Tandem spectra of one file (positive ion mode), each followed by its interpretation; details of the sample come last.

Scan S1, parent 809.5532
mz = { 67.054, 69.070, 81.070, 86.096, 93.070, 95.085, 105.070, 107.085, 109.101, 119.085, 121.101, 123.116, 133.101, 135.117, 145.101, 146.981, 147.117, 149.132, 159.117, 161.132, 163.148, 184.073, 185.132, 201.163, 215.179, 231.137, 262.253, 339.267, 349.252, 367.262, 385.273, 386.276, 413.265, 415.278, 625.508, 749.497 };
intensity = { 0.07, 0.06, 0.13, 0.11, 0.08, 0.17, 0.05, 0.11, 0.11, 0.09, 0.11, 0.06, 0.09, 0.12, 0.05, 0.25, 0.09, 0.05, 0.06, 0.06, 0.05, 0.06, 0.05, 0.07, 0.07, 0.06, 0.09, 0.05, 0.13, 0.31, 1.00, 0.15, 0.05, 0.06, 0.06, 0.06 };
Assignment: Fragments with one fitting formula: 163.148 C12H19+, 161.132 C12H17+, 159.117 C12H15+, 149.132 C11H17+, 147.117 C11H15+, 145.101 C11H13+, 135.117 C10H15+, 133.101 C10H13+, 123.116 C9H15+, 121.101 C9H13+, 119.085 C9H11+, 109.101 C8H13+, 107.085 C8H11+, 105.070 C8H9+, 95.085 C7H11+, 93.070 C7H9+, 86.096 C5H12N+, 81.070 C6H9+, 69.070 C5H9+, 67.054 C5H7+. Retention 534 s.

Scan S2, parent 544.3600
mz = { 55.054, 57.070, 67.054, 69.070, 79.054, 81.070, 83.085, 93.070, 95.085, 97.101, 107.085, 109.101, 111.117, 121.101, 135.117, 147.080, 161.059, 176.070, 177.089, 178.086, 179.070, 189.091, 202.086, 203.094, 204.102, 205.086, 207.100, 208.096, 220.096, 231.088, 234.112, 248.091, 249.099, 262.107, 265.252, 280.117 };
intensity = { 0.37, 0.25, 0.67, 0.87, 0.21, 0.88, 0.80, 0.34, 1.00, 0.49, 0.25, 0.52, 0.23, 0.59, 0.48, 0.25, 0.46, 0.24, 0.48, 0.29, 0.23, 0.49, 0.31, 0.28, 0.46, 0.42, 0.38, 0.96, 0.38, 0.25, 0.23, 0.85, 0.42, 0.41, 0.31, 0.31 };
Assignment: Fragments with one fitting formula: 135.117 C10H15+, 121.101 C9H13+, 111.117 C8H15+, 109.101 C8H13+, 107.085 C8H11+, 97.101 C7H13+, 95.085 C7H11+, 93.070 C7H9+, 83.085 C6H11+, 81.070 C6H9+, 79.054 C6H7+, 69.070 C5H9+, 67.054 C5H7+, 57.070 C4H9+, 55.054 C4H7+. Retention 534 s.

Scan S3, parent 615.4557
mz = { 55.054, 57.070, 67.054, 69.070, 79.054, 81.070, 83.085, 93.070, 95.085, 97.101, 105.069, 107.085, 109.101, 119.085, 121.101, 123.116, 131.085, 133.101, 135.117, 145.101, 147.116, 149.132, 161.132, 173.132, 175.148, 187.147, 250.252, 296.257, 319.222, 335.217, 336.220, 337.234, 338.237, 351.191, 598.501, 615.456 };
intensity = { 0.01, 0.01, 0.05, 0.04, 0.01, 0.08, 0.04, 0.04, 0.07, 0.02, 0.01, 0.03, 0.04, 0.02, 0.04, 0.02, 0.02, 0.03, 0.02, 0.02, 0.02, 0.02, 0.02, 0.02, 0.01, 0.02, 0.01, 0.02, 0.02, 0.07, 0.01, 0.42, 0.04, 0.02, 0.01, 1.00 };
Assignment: Tentative composition C36H64NaO6+. A better scan would help confirm this. Retention 536 s.
Peak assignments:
  67.054 C5H7+
  69.070 C5H9+
  81.070 C6H9+
  83.085 C6H11+
  93.070 C7H9+
  95.085 C7H11+
  97.101 C7H13+
  107.085 C8H11+
  109.101 C8H13+
  119.085 C9H11+
  121.101 C9H13+
  123.116 C9H15+
  133.101 C10H13+
  135.117 C10H15+
  145.101 C11H13+
  161.132 C12H17+
  173.132 C13H17+
  337.234 C18H34NaO4+
  615.456 C36H64NaO6+ (precursor)

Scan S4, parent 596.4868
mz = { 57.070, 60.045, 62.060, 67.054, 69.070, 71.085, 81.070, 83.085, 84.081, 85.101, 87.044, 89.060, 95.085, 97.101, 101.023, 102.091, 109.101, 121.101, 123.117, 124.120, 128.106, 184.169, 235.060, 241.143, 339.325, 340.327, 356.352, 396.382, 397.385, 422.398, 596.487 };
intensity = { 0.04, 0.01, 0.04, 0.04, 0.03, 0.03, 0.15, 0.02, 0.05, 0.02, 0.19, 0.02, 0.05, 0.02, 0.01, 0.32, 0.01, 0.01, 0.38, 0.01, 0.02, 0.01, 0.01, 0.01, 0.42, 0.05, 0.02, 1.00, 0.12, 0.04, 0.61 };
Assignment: C35H66NO6+; most likely C35H65NO6 as [M+H]+. No structure assigned. Retention 536 s.
Chance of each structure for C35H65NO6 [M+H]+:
  0.15 CCCCCCCCCCCCCCCCCCCC(=O)OCCN1C(C)(C)CC(OC(=O)CCC(=O)O)CC1(C)C (in silico)
  0.85 none of these
Peak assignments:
  57.070 C4H9+
  62.060 C2H8NO+
  67.054 C5H7+
  81.070 C6H9+
  84.081 C5H10N+
  87.044 C4H7O2+
  95.085 C7H11+
  102.091 C5H12NO+
  123.117 C9H15+
  339.325 C22H43O2+
  396.382 C25H50NO2+
  422.398 C27H52NO2+
  596.487 C35H66NO6+ (precursor)

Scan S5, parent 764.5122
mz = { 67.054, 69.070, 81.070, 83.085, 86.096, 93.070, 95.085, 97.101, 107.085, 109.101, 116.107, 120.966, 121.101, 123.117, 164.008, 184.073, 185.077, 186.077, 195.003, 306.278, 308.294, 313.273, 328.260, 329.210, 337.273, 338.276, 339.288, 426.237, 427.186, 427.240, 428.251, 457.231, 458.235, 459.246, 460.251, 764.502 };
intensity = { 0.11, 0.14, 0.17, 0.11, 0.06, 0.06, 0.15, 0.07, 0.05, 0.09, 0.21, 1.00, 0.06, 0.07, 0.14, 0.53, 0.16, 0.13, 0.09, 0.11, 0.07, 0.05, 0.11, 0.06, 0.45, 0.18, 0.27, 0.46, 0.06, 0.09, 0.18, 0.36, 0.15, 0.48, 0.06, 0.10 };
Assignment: Fragments with one fitting formula: 123.117 C9H15+, 121.101 C9H13+, 116.107 C6H14NO+, 109.101 C8H13+, 107.085 C8H11+, 97.101 C7H13+, 95.085 C7H11+, 93.070 C7H9+, 86.096 C5H12N+, 83.085 C6H11+, 81.070 C6H9+, 69.070 C5H9+, 67.054 C5H7+. Retention 536 s.

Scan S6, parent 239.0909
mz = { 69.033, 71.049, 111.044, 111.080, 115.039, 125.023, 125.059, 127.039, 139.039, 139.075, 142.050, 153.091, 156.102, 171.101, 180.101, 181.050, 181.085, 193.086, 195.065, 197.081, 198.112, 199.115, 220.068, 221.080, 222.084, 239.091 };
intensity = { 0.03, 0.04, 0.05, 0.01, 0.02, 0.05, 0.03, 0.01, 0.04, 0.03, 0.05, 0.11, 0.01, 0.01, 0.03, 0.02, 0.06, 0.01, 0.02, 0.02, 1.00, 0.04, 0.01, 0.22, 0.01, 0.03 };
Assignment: C12H15O5+; most likely C12H14O5 as [M+H]+. No structure assigned. Some main peaks are unassigned, so the spectrum may be mixed. Retention 538 s.

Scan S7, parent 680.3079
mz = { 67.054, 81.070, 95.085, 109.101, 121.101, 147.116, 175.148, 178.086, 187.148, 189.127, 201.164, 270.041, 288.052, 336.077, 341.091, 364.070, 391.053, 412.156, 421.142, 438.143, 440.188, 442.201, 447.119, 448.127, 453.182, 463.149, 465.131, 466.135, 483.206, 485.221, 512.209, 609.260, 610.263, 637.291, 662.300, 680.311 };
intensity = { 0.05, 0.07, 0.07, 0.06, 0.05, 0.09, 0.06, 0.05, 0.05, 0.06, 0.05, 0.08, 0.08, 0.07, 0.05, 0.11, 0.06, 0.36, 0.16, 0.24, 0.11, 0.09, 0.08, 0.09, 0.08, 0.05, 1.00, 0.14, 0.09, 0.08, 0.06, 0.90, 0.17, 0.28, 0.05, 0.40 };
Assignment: Fragments with one fitting formula: 147.116 C11H15+, 121.101 C9H13+, 109.101 C8H13+, 95.085 C7H11+, 81.070 C6H9+, 67.054 C5H7+. Retention 538 s.

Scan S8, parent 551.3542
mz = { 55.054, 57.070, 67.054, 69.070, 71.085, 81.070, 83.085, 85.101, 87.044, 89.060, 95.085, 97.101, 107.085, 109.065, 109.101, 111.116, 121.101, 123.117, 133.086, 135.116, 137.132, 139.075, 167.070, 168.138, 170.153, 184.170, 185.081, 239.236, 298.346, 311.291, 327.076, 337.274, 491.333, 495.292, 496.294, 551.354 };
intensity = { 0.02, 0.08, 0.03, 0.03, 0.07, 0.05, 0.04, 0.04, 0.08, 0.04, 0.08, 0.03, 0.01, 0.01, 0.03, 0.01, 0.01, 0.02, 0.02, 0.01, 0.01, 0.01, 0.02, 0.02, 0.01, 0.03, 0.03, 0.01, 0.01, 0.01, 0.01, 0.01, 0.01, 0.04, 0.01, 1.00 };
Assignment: C29H52NaO8+; most likely C29H52O8 as [M+Na]+. No structure assigned. A better scan would help confirm this. Retention 539 s.
Chance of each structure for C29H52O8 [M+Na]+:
  0.14 CCCCCCC(C)(C)c1ccc(OCCOCCOCCOCCOCCOCCOCCO)cc1
  0.86 none of these
Peak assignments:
  55.054 C4H7+
  57.070 C4H9+
  67.054 C5H7+
  69.070 C5H9+
  71.085 C5H11+
  81.070 C6H9+
  83.085 C6H11+
  85.101 C6H13+
  87.044 C4H7O2+
  95.085 C7H11+
  97.101 C7H13+
  107.085 C8H11+
  109.065 C7H9O+
  109.101 C8H13+
  111.116 C8H15+
  121.101 C9H13+
  123.117 C9H15+
  135.116 C10H15+
  137.132 C10H17+
  139.075 C8H11O2+
  167.070 C9H11O3+
  185.081 C9H13O4+
  239.236 C16H31O+
  337.274 C21H37O3+
  491.333 C27H48NaO6+ (C2H4O2 lost)
  495.292 C25H44NaO8+ (C4H8 lost)
  551.354 C29H52NaO8+ (precursor)

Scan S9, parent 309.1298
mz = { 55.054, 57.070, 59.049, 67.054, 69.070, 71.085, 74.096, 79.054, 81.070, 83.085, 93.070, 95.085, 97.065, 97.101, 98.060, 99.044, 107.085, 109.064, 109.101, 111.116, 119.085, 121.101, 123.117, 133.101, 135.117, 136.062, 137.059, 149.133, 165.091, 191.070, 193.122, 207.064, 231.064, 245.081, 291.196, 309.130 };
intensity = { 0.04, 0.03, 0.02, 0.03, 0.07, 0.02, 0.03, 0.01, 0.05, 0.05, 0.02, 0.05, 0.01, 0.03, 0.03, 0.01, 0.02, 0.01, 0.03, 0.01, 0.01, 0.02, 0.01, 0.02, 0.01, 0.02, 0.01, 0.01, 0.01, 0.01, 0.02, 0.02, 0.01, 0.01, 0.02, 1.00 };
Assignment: C14H22NaO6+; most likely C14H22O6 as [M+Na]+. No structure assigned. Retention 539 s.
Peak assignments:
  55.054 C4H7+
  57.070 C4H9+
  59.049 C3H7O+
  67.054 C5H7+
  69.070 C5H9+
  71.085 C5H11+
  79.054 C6H7+
  81.070 C6H9+
  83.085 C6H11+
  93.070 C7H9+
  95.085 C7H11+
  97.065 C6H9O+
  97.101 C7H13+
  99.044 C5H7O2+
  107.085 C8H11+
  109.064 C7H9O+
  109.101 C8H13+
  111.116 C8H15+
  119.085 C9H11+
  121.101 C9H13+
  123.117 C9H15+
  133.101 C10H13+
  135.117 C10H15+
  137.059 C8H9O2+
  149.133 C11H17+
  165.091 C10H13O2+
  191.070 C11H11O3+
  193.122 C12H17O2+
  207.064 C11H11O4+
  309.130 C14H22NaO6+ (precursor)

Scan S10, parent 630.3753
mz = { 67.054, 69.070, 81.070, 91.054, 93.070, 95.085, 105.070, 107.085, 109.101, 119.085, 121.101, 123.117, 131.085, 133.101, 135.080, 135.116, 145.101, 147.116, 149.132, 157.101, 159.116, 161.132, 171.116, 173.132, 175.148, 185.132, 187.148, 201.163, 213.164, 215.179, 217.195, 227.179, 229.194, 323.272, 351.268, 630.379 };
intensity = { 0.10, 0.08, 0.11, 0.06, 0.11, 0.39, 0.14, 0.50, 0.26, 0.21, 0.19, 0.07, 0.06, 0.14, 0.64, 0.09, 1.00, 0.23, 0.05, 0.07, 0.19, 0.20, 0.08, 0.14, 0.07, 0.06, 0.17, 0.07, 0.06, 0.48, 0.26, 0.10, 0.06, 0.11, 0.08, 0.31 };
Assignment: Ranked ion formulas (unconfirmed): C32H57NO9P+ (100% of fragment height). If C32H57NO9P+: peaks explained: 323.272 C24H35+, 229.194 C17H25+, 227.179 C17H23+, 217.195 C16H25+, 215.179 C16H23+, 213.164 C16H21+, 201.163 C15H21+, 187.148 C14H19+, 185.132 C14H17+, 175.148 C13H19+, 173.132 C13H17+, 171.116 C13H15+, 161.132 C12H17+, 159.116 C12H15+, 157.101 C12H13+, 149.132 C11H17+, 147.116 C11H15+, 145.101 C11H13+, 135.116 C10H15+, 135.080 C9H11O+, 133.101 C10H13+, 131.085 C10H11+, 123.117 C9H15+, 121.101 C9H13+, 119.085 C9H11+, 109.101 C8H13+, 107.085 C8H11+, 105.070 C8H9+, 95.085 C7H11+, 93.070 C7H9+, 91.054 C7H7+, 81.070 C6H9+, 69.070 C5H9+, 67.054 C5H7+. Retention 540 s.

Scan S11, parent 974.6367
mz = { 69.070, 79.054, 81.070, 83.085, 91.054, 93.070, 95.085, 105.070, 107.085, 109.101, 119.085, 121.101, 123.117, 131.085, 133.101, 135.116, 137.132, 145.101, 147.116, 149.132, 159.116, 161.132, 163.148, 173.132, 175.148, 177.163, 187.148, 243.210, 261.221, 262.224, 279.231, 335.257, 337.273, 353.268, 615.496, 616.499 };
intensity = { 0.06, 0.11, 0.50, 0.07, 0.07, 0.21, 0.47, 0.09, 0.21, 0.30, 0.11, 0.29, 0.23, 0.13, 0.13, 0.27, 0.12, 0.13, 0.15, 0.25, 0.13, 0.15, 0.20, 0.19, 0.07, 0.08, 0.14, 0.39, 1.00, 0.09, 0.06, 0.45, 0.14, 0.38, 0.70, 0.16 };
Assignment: Fragments with one fitting formula: 173.132 C13H17+, 163.148 C12H19+, 161.132 C12H17+, 159.116 C12H15+, 149.132 C11H17+, 147.116 C11H15+, 145.101 C11H13+, 137.132 C10H17+, 135.116 C10H15+, 133.101 C10H13+, 131.085 C10H11+, 123.117 C9H15+, 121.101 C9H13+, 119.085 C9H11+, 109.101 C8H13+, 107.085 C8H11+, 105.070 C8H9+, 95.085 C7H11+, 93.070 C7H9+, 91.054 C7H7+, 83.085 C6H11+, 81.070 C6H9+, 79.054 C6H7+, 69.070 C5H9+. Retention 540 s.

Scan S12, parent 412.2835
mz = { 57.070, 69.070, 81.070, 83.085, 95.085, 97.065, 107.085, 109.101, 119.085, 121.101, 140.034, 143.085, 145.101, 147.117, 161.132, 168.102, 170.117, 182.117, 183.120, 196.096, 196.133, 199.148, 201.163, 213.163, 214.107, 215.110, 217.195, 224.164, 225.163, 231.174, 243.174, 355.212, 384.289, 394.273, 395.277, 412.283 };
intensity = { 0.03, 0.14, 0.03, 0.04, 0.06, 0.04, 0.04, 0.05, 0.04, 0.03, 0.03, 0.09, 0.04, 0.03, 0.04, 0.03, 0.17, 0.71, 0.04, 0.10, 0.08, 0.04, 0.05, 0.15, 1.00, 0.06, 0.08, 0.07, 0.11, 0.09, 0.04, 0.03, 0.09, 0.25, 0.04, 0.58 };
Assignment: The ion is C26H38NO3+. Class: Prenol lipids. Retention 541 s.
Peak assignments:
  69.070 C5H9+
  83.085 C6H11+
  95.085 C7H11+
  97.065 C6H9O+
  109.101 C8H13+
  119.085 C9H11+
  143.085 C11H11+
  170.117 C9H16NO2+
  182.117 C10H16NO2+
  196.096 C10H14NO3+
  196.133 C11H18NO2+
  201.163 C15H21+
  213.163 C16H21+
  217.195 C16H25+
  224.164 C13H22NO2+
  225.163 C17H21+
  231.174 C16H23O+
  243.174 C17H23O+
  384.289 C25H38NO2+ (CO lost)
  394.273 C26H36NO2+ (H2O lost)
  412.283 C26H38NO3+ (precursor)

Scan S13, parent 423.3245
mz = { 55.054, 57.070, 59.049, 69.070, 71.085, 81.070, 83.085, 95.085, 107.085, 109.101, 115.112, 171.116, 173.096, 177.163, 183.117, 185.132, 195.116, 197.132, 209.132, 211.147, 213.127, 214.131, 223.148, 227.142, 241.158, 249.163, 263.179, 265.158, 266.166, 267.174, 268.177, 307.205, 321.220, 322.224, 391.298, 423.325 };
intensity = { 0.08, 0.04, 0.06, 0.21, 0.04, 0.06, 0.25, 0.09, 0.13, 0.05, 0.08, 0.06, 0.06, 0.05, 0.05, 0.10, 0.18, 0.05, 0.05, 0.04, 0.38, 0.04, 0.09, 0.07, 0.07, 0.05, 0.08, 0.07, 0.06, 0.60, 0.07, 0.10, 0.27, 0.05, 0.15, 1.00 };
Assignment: Tentative composition C29H43O2+. Retention 542 s.
Peak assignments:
  55.054 C4H7+
  57.070 C4H9+
  59.049 C3H7O+
  69.070 C5H9+
  71.085 C5H11+
  81.070 C6H9+
  83.085 C6H11+
  95.085 C7H11+
  107.085 C8H11+
  109.101 C8H13+
  115.112 C7H15O+
  171.116 C13H15+
  173.096 C12H13O+
  177.163 C13H21+
  183.117 C14H15+
  185.132 C14H17+
  195.116 C15H15+
  197.132 C15H17+
  209.132 C16H17+
  211.147 C16H19+
  213.127 C15H17O+
  223.148 C17H19+
  227.142 C16H19O+
  241.158 C17H21O+
  249.163 C19H21+
  263.179 C20H23+
  265.158 C19H21O+
  267.174 C19H23O+
  307.205 C22H27O+
  321.220 C23H29O+
  391.298 C28H39O+ (CH4O lost)
  423.325 C29H43O2+ (precursor)

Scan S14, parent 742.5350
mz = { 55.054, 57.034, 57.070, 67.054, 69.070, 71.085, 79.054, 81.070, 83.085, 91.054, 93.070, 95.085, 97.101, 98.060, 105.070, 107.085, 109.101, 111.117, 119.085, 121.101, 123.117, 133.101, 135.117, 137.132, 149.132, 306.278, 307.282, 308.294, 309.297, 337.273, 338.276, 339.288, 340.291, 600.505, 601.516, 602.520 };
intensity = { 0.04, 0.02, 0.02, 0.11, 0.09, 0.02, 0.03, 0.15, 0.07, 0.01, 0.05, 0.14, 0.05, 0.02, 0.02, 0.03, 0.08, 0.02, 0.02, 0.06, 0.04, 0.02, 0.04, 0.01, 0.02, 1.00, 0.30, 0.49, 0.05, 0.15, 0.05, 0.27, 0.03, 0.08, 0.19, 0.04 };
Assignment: Tentatively LNAPE 18:1/N-18:2, CCCCCC=CCC=CCCCCCCCC(=O)NCCOP(=O)(O)OCC(O)COC(=O)CCCCCCCC=CCCCCCCCC or a related isomer (C41H76NO8P, [M+H]+). Class: Glycerophospholipids. Retention 543 s.
Chance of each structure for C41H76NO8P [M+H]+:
  0.56 LNAPE 18:1/N-18:2, CCCCCC=CCC=CCCCCCCCC(=O)NCCOP(=O)(O)OCC(O)COC(=O)CCCCCCCC=CCCCCCCCC
  0.44 none of these
Peak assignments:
  67.054 C5H7+
  69.070 C5H9+
  81.070 C6H9+
  83.085 C6H11+
  93.070 C7H9+
  95.085 C7H11+
  97.101 C7H13+
  109.101 C8H13+
  121.101 C9H13+
  135.117 C10H15+
  306.278 C20H36NO+
  308.294 C20H38NO+
  337.273 C21H37O3+
  339.288 C21H39O3+
  601.516 C39H69O4+

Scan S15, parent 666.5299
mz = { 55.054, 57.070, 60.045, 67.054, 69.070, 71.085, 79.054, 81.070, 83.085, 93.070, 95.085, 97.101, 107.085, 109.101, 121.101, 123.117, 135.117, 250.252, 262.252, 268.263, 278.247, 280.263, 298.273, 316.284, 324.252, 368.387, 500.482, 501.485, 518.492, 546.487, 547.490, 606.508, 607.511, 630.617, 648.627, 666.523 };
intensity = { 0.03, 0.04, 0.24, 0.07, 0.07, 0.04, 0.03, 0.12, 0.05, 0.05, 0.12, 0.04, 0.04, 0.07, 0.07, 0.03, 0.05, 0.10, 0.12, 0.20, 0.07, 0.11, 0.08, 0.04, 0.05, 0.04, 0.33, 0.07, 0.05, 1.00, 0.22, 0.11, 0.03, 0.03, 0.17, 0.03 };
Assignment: C39H72NO7+; most likely C39H71NO7 as [M+H]+. No structure assigned. Retention 545 s.
Peak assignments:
  57.070 C4H9+
  60.045 C2H6NO+
  67.054 C5H7+
  69.070 C5H9+
  81.070 C6H9+
  83.085 C6H11+
  93.070 C7H9+
  95.085 C7H11+
  97.101 C7H13+
  107.085 C8H11+
  109.101 C8H13+
  121.101 C9H13+
  135.117 C10H15+
  250.252 C17H32N+
  262.252 C18H32N+
  268.263 C17H34NO+
  278.247 C18H32NO+
  280.263 C18H34NO+
  298.273 C18H36NO2+
  324.252 C19H34NO3+
  368.387 C24H50NO+
  500.482 C34H62NO+
  518.492 C34H64NO2+
  546.487 C35H64NO3+
  606.508 C37H68NO5+ (C2H4O2 lost)
  666.523 C39H72NO7+ (precursor)

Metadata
Source: Alternaria
MS platform: Q Exactive
Sample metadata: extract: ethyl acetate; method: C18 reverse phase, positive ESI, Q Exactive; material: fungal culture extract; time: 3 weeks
Dataset: Chemical and Genetic Fungal Diversity
Keywords: LCMS, ALTERNARIA
